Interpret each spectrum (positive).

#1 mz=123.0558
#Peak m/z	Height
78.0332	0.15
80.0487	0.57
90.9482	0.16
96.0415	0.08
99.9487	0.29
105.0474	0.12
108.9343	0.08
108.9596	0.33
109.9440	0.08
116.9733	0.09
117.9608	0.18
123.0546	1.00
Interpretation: Ion formula C6H7N2O+; adduct and structure open. A better scan would help confirm this. Eluted at 536 s.

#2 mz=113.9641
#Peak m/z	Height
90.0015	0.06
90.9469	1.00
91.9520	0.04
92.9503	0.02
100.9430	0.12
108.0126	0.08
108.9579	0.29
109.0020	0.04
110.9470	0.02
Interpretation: Probably not a sample metabolite as such: iron adduct ion, FeC2H4NO+. Confidence 0.96. Eluted at 535 s.

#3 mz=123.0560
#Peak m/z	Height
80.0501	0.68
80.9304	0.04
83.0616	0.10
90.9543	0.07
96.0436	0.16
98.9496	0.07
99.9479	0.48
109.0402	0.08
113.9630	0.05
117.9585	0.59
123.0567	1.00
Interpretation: Likely Nicotinamide, NC(=O)c1cccnc1 (C6H6N2O, [M+H]+). Eluted at 534 s.

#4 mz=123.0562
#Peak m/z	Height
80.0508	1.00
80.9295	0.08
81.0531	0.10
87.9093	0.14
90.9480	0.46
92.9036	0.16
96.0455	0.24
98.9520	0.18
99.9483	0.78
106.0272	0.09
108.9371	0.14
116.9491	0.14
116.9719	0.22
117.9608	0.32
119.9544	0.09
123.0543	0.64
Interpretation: Tentative composition C6H7N2O+. A better scan would help confirm this. Some main peaks are unassigned, so the spectrum may be mixed. Eluted at 533 s.

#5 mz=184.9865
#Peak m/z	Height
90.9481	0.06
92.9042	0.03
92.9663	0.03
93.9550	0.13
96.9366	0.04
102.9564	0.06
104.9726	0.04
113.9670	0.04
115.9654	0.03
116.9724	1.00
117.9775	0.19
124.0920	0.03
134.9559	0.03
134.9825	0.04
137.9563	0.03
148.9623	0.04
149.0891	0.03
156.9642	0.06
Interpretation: Likely inorganic or metal-containing ion. A better scan would help confirm this. Confidence 0.78. Eluted at 537 s.

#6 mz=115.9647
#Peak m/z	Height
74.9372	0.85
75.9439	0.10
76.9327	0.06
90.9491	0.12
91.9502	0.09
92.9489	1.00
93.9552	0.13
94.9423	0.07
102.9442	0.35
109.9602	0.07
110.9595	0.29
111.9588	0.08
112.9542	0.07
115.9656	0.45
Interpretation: Likely inorganic or metal-containing ion. Confidence 0.80. Eluted at 534 s.

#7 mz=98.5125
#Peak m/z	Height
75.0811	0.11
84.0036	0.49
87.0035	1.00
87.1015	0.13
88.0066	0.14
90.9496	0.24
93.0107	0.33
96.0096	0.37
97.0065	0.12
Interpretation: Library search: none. No formula scored well. Eluted at 537 s.

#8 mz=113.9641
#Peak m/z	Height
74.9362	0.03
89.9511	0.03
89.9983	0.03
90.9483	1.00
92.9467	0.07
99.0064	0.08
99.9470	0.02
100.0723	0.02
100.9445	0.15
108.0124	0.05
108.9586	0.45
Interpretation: Probably not a sample metabolite as such: iron adduct ion, FeC2H4NO+. Confidence 0.96. Eluted at 537 s.

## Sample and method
Acquired on: maXis
Run type: blank
Study: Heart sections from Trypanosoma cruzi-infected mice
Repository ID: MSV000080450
